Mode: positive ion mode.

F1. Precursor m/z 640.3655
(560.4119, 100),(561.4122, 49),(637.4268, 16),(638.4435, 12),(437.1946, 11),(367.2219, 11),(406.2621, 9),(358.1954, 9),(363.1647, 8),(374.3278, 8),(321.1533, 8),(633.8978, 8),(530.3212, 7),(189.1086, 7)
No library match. No confident formula. Losses from the precursor: SO3 to 560.4119. RT 5.3 min.

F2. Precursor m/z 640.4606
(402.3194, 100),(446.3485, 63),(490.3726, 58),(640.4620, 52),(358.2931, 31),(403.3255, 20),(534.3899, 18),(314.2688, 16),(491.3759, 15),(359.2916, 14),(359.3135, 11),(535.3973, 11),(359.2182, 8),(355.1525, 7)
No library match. Candidate ion formulas, none certain: C39H62NO6+ (97% of fragment height). RT 5.4 min.

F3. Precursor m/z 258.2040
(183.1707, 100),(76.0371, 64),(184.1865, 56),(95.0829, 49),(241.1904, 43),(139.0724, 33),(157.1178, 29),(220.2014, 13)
Ion formula probably C14H28NO3+. A better scan would help confirm this. Some main peaks are unassigned, so the spectrum may be mixed. RT 5.5 min.

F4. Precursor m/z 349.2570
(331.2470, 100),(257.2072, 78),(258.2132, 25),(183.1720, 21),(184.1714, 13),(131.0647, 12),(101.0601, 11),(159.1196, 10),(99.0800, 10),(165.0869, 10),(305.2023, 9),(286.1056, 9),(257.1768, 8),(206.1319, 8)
Tentatively [3-(2,3-dihydroxypropoxy)-2-hydroxypropyl] dodecanoate, CCCCCCCCCCCC(=O)OCC(O)COCC(O)CO or a related isomer (C18H36O6, [M+H]+). Estimated probability 0.64. RT 5.6 min.
Ranked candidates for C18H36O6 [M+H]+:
  [3-(2,3-dihydroxypropoxy)-2-hydroxypropyl] dodecanoate, CCCCCCCCCCCC(=O)OCC(O)COCC(O)CO: 0.64
  none of these: 0.36
Peak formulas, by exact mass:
  99.0800 = C6H11O+
  101.0601 = C5H9O2+
  183.1720 = C12H23O+
  331.2470 = C18H35O5+ (H2O lost)

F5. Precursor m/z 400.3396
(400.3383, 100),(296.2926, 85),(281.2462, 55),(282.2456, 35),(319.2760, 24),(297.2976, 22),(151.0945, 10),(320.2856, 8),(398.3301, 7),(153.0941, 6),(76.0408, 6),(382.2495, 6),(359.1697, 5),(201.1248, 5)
Ion formula probably C23H46NO4+. Estimated probability 0.60. RT 5.8 min.
Peak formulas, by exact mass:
  76.0408 = C2H6NO2+
  151.0945 = C6H15O4+
  201.1248 = C14H17O+
  281.2462 = C18H33O2+
  282.2456 = C17H32NO2+
  296.2926 = C19H38NO+
  400.3383 = precursor

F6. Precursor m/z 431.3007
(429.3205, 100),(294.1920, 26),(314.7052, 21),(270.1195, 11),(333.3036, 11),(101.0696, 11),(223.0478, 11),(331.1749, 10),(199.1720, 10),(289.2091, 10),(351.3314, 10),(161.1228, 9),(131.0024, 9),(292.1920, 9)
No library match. No confident formula. Small ions: 101.0696 C4H9N2O+. RT 5.9 min.

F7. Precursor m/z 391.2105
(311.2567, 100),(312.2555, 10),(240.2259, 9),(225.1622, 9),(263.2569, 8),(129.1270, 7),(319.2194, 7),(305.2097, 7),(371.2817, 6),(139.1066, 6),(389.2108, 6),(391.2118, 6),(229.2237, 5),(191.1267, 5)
Ion formula probably C17H36NaO6S+. A better scan would help confirm this. Estimated probability 0.70. RT 5.9 min.
Ranked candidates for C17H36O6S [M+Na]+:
  2-(2-tridecoxyethoxy)ethyl hydrogen sulfate, CCCCCCCCCCCCCOCCOCCOS(=O)(=O)O: 0.26
  none of these: 0.74
Peak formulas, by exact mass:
  129.1270 = C8H17O+
  191.1267 = C9H19O4+
  311.2567 = C17H36NaO3+ (SO3 lost)
  391.2118 = precursor

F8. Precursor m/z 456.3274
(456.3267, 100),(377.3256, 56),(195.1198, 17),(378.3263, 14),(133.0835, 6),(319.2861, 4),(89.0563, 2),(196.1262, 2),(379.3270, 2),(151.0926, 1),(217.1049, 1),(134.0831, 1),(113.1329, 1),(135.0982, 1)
Ion C23H47NNaO6+, likely [M+Na]+ of C23H47NO6; structure open. Another ion of the same compound would help confirm this. Estimated probability 0.77. RT 6.0 min.
Peak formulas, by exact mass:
  319.2861 = C18H39O4+
  377.3256 = C21H45O5+ (C2H2NNaO lost)
  456.3267 = precursor

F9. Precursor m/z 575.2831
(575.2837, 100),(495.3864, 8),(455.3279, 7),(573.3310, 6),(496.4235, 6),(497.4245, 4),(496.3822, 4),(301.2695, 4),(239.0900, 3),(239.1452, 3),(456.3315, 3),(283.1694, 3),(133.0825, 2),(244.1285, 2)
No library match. No confident formula. RT 6.3 min.

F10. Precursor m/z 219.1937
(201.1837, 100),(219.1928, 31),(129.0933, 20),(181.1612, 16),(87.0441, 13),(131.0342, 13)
Ion formula probably C12H27O3+. Estimated probability 0.64. RT 6.3 min.
Ranked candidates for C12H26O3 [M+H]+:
  8,8-Dimethoxy-2,6-dimethyl-2-octanol, COC(CC(C)CCCC(C)(C)O)OC: 0.30
  none of these: 0.70
Peak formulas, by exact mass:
  87.0441 = C4H7O2+
  201.1837 = C12H25O2+ (H2O lost)
  219.1928 = precursor

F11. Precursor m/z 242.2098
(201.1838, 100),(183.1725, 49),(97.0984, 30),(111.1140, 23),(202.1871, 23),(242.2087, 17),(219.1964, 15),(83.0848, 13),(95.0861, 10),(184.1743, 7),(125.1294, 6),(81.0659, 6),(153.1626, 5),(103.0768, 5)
Ion formula probably C14H28NO2+. Estimated probability 0.87. RT 6.3 min.
Peak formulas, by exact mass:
  83.0848 = C6H11+
  95.0861 = C7H11+
  103.0768 = C5H11O2+
  153.1626 = C11H21+ (C3H7NO2 lost)
  183.1725 = C12H23O+ (C2H5NO lost)
  201.1838 = C12H25O2+ (C2H3N lost)
  242.2087 = precursor

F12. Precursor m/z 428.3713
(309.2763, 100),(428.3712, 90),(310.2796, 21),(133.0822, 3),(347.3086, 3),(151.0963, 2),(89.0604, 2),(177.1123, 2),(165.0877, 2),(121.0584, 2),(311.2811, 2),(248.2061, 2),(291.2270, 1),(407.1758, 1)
Tentatively CCCCCCCCC=CCCCCCCCC(=O)OCC[N+](C)(CCO)CCO or a related isomer (C25H50NO4, [M]+). Estimated probability 0.58. RT 6.4 min.
Ranked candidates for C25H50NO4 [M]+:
  CCCCCCCCC=CCCCCCCCC(=O)OCC[N+](C)(CCO)CCO: 0.58
  none of these: 0.42
Peak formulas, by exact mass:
  309.2763 = C20H37O2+
  428.3712 = precursor

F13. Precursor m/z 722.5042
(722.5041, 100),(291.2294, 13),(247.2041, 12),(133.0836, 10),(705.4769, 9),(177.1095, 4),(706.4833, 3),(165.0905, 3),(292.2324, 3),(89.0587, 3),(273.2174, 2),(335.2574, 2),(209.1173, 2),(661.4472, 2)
Tentatively CCCCCCCCCc1ccc(OCCOCCOCCOCCOCCOCCOCCOCCOCCOCCOCCO)cc1 or a related isomer (C37H68O12, [M+NH4]+). Estimated probability 0.52. RT 6.4 min.
Ranked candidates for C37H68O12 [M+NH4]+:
  CCCCCCCCCc1ccc(OCCOCCOCCOCCOCCOCCOCCOCCOCCOCCOCCO)cc1: 0.27
  CCCCCCC(C)(C)c1ccc(OCCOCCOCCOCCOCCOCCOCCOCCOCCOCCOCCO)cc1: 0.14
  CCC(C)CCC(CC)c1ccc(OCCOCCOCCOCCOCCOCCOCCOCCOCCOCCOCCO)cc1: 0.03
  none of these: 0.56
Peak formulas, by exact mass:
  89.0587 = C4H9O2+
  165.0905 = C10H13O2+
  209.1173 = C12H17O3+
  247.2041 = C17H27O+
  291.2294 = C19H31O2+
  335.2574 = C21H35O3+
  661.4472 = C35H65O11+ (C2H7NO lost)
  705.4769 = C37H69O12+ (NH3 lost)
  722.5041 = precursor

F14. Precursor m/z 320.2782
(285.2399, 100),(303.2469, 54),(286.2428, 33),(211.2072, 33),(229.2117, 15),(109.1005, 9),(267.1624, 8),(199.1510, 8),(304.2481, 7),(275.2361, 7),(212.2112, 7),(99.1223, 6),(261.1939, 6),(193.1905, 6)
Tentatively the lipid MG 14:0 (C17H34O4, [M+NH4]+). Estimated probability 0.65. RT 6.6 min.
Peak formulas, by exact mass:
  109.1005 = C8H13+
  211.2072 = C14H27O+
  285.2399 = C17H33O3+ (H2O + NH3 lost)

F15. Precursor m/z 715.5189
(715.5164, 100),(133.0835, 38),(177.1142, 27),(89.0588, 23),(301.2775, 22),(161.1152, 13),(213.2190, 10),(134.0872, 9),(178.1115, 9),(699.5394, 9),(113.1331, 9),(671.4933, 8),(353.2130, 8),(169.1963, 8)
Ion formula probably C36H75O13+. A better scan would help confirm this. RT 6.6 min.

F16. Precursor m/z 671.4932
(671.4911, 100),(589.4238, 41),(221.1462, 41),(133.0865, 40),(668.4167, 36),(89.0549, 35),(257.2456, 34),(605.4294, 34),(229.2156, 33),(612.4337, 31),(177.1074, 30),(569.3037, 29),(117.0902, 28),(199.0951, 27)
Ion formula probably C34H71O12+. Another ion of the same compound would help confirm this. Some main peaks are unassigned, so the spectrum may be mixed. RT 6.6 min.

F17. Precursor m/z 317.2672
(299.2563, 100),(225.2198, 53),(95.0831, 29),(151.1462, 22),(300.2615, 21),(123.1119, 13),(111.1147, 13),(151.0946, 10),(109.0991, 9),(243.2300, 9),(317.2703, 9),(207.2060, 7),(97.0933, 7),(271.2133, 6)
Ion C18H37O4+, likely [M+H]+ of C18H36O4; structure open. A better scan would help confirm this. Estimated probability 0.71. RT 6.8 min.
Peak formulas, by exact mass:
  151.0946 = C6H15O4+
  151.1462 = C11H19+
  225.2198 = C15H29O+ (C3H8O3 lost)
  243.2300 = C15H31O2+ (C3H6O2 lost)
  299.2563 = C18H35O3+ (H2O lost)
  317.2703 = precursor

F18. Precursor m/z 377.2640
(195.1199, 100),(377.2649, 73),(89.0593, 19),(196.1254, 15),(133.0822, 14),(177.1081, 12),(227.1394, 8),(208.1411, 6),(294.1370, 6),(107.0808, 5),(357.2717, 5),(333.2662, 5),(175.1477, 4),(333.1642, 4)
The ion is C21H38NaO4+. Another ion of the same compound would help confirm this. Some main peaks are unassigned, so the spectrum may be mixed. RT 7.0 min.

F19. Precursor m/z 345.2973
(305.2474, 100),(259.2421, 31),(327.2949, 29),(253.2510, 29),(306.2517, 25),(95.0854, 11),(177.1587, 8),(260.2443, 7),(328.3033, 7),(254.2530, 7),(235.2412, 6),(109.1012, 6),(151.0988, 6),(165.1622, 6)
Ion formula probably C20H41O4+. Some main peaks are unassigned, so the spectrum may be mixed. RT 7.5 min.

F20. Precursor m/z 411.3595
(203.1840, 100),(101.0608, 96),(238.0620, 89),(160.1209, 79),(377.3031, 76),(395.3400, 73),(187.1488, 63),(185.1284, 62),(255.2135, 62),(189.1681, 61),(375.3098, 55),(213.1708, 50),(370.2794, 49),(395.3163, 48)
Ion formula probably C29H47O+. A better scan would help confirm this. Some main peaks are unassigned, so the spectrum may be mixed. RT 7.5 min.

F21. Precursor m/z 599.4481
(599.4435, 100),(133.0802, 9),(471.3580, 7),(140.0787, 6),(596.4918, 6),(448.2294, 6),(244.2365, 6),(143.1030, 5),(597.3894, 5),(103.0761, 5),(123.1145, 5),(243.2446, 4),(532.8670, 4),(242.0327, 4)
The ion is C32H64NaO8+. Another ion of the same compound would help confirm this. RT 7.5 min.

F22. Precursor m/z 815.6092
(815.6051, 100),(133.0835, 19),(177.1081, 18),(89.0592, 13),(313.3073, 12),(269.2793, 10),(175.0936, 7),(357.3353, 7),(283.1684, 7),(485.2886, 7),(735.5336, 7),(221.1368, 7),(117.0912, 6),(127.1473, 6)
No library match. No confident formula. Small ions: 127.1473 C9H19+, 89.0592 C4H9O2+. RT 7.8 min.

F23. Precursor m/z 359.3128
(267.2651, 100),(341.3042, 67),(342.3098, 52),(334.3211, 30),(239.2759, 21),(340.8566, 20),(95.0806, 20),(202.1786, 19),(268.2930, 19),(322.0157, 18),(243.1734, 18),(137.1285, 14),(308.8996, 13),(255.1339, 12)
Tentatively the lipid MG 18:0 (C21H42O4, [M+H]+). RT 7.9 min.

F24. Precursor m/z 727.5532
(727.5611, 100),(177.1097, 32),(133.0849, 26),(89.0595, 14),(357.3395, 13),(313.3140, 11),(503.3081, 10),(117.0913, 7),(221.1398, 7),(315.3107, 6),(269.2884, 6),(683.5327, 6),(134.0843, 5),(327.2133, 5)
Ion C38H79O12+, likely [M+H]+ of C38H78O12; structure open. RT 7.9 min.

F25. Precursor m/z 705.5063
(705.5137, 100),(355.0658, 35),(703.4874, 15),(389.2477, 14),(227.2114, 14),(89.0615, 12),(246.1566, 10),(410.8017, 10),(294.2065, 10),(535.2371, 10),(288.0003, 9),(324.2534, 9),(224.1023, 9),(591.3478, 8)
Ion formula probably C36H74NaO11+. Another ion of the same compound would help confirm this. RT 8.0 min.

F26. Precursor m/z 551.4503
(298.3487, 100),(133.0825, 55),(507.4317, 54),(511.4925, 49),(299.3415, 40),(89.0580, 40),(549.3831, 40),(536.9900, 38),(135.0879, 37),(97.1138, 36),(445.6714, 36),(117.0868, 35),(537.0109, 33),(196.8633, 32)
Ion formula probably C30H63O8+. This spectrum alone may not be enough to confirm it. RT 8.0 min.

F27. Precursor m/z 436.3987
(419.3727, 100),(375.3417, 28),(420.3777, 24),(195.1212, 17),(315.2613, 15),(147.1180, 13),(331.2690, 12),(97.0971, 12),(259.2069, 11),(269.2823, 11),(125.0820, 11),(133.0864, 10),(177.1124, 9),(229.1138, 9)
Tentatively 2-[2-[2-(2-hexadecoxyethoxy)ethoxy]ethoxy]ethanol, CCCCCCCCCCCCCCCCOCCOCCOCCOCCO or a related isomer (C24H50O5, [M+NH4]+). Estimated probability 0.68. RT 8.0 min.
Ranked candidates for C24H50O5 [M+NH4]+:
  2-[2-[2-(2-hexadecoxyethoxy)ethoxy]ethoxy]ethanol, CCCCCCCCCCCCCCCCOCCOCCOCCOCCO: 0.68
  none of these: 0.32
Peak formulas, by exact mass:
  147.1180 = C11H15+
  195.1212 = C8H19O5+
  419.3727 = C24H51O5+ (NH3 lost)

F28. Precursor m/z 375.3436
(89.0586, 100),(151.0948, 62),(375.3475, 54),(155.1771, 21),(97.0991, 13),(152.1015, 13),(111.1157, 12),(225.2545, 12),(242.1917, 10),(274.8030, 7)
Tentatively 2-[2-(2-hexadecoxyethoxy)ethoxy]ethanol, CCCCCCCCCCCCCCCCOCCOCCOCCO or a related isomer (C22H46O4, [M+H]+). Estimated probability 0.60. RT 8.1 min.
Ranked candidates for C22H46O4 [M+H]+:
  2-[2-(2-hexadecoxyethoxy)ethoxy]ethanol, CCCCCCCCCCCCCCCCOCCOCCOCCO: 0.60
  none of these: 0.40
Peak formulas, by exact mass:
  111.1157 = C8H15+
  151.0948 = C6H15O4+
  375.3475 = precursor

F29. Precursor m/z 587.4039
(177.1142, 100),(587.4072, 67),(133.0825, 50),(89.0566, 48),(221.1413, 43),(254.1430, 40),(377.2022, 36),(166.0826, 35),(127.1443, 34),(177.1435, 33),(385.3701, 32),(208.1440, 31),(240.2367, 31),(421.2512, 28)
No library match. No confident formula. RT 8.3 min.

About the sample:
Organism or sample type: Homo sapiens
Instrument: maXis
Preparation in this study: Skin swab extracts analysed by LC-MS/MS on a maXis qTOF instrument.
Material: skin swab extract
Title: skin swabs
